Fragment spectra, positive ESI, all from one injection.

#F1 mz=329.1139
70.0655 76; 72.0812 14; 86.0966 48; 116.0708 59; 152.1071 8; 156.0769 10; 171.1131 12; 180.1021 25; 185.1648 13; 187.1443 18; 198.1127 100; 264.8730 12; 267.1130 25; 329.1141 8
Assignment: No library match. Formula: undetermined. Fragments with one fitting formula: 116.0708 C5H10NO2+, 86.0966 C5H12N+, 70.0655 C4H8N+. Often a marker: 86.0966 (leucine or isoleucine immonium), 70.0655 (proline immonium); isomers are possible. RT 110 s.

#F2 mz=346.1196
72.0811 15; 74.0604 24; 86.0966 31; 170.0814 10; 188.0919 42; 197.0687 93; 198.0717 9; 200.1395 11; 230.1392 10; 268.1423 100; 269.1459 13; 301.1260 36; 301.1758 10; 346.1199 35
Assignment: Tentatively CC1(C)SC(CNC(=O)C(N)c2ccccc2)NC1C(=O)O (C15H21N3O3S, [M+Na]+). Class: Carboxylic acids and derivatives. This ion alone may not settle the call. Estimated probability 0.64. RT 112 s.

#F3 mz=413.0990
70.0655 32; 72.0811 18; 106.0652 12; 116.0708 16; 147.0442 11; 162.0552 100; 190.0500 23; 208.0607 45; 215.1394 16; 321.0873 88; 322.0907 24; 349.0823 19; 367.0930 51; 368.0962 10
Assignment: Tentative composition C20H17N2O8+. Estimated probability 0.65. RT 115 s.

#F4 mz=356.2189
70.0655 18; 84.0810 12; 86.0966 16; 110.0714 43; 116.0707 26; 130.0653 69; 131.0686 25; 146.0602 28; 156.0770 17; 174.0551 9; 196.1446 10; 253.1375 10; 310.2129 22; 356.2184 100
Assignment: Composition C17H30N3O5+; not identified further. This scan alone may not settle the call. Estimated probability 0.96. RT 117 s.

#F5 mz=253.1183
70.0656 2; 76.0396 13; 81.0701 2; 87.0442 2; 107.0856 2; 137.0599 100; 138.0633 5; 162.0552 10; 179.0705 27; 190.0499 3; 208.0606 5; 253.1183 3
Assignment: Tentative composition C12H17N2O4+. Estimated probability 0.90. RT 117 s.

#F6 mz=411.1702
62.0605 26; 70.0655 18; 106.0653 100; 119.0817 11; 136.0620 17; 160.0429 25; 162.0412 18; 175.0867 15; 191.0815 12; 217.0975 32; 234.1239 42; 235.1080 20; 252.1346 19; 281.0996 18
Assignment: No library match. Formula: undetermined. Fragments with one fitting formula: 162.0412 C6H4N5O+, 106.0653 C7H8N+, 62.0605 C2H8NO+. RT 118 s.

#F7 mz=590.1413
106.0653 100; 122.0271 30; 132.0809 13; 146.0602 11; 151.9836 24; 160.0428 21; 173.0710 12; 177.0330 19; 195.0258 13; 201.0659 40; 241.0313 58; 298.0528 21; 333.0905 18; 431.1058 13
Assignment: Fragments: 160.0428 C6H10NO2S+, 122.0271 C3H8NO2S+, 106.0653 C7H8N+. Ion C22H32N5O8S3+, likely [M+H]+ of C22H31N5O8S3; structure open. Estimated probability 0.81. RT 114 s.
Possible structures for C22H31N5O8S3 [M+H]+ (probability): CC1(C)SC(C(NC(=O)C(N)c2ccccc2)C(=O)NC(CSSCC(N)C(=O)O)C(=O)O)NC1C(=O)O (in silico) 21%; none of these 79%

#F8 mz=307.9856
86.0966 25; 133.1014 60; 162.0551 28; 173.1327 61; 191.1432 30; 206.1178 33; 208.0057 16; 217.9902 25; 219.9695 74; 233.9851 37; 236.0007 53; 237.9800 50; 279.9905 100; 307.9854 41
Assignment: Reads as metal adduct ion. Estimated probability 0.55. RT 110 s.

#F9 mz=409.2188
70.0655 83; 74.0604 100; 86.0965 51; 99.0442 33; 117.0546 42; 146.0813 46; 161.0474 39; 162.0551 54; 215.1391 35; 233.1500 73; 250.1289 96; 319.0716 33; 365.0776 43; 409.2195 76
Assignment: Ion C17H33N2O9+, likely [M+H]+ of C17H32N2O9; structure open. This scan alone may not settle the call. Estimated probability 0.80. RT 113 s.

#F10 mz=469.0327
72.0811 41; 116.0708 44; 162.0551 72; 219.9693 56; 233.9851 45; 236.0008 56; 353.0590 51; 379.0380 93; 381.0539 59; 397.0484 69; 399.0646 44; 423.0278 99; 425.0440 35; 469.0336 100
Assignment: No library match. Formula: undetermined. Precursor loses CO2 to 425.0440, CH2O2 to 423.0278. Fragments with one fitting formula: 116.0708 C5H10NO2+, 72.0811 C4H10N+. RT 113 s.

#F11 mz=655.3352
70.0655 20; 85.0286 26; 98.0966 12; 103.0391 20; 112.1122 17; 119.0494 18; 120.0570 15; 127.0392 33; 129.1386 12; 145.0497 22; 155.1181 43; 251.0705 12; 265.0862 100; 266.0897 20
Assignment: Ion C34H47N4O9+, likely [M+H]+ of C34H46N4O9; structure open. This scan alone may not settle the call. Estimated probability 0.83. RT 117 s.

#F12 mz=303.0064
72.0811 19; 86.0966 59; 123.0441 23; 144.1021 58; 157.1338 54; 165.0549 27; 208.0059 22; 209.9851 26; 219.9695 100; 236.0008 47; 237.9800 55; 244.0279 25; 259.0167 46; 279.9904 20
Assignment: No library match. Formula: undetermined. Precursor loses CO2 to 259.0167. Fragments with one fitting formula: 86.0966 C5H12N+, 72.0811 C4H10N+. Often a marker: 86.0966 (leucine or isoleucine immonium); isomers are possible. RT 116 s.

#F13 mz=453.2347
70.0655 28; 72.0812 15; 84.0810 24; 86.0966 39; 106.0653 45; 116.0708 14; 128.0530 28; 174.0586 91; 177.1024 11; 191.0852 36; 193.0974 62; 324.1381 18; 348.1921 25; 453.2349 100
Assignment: Ion C21H33N4O7+, likely [M+H]+ of C21H32N4O7; structure open. Class: Polypeptides. This scan alone may not settle the call. Estimated probability 0.91. RT 118 s.

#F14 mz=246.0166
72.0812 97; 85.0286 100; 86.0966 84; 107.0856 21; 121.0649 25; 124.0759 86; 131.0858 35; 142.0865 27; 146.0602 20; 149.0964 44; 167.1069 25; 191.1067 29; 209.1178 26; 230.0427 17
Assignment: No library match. Formula: undetermined. Fragments with one fitting formula: 85.0286 C4H5O2+. RT 114 s.

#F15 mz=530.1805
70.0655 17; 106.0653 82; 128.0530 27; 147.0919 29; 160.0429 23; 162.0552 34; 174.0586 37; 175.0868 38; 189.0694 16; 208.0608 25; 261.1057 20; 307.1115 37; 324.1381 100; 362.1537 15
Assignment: Peaks explained: 324.1381 C15H22N3O3S+, 307.1115 C15H19N2O3S+, 175.0868 C10H11N2O+, 174.0586 C7H12NO2S+, 162.0552 C9H8NO2+, 106.0653 C7H8N+. Ion C22H32N3O10S+, likely [M+H]+ of C22H31N3O10S; structure open. Class: Carboxylic acids and derivatives. Estimated probability 0.85. RT 111 s.
Possible structures for C22H31N3O10S [M+H]+ (probability): CC1(C)SC(C(NC(=O)C(N)c2ccccc2)C(=O)OC2OC(CO)C(O)C(O)C2O)NC1C(=O)O (in silico) 19%; none of these 81%

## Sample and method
Organism or sample type: Mus musculus
Acquired on: Q Exactive
Sample: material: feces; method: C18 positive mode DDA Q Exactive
Dataset: Maternal Infant Mouse Antibiotics
Accession: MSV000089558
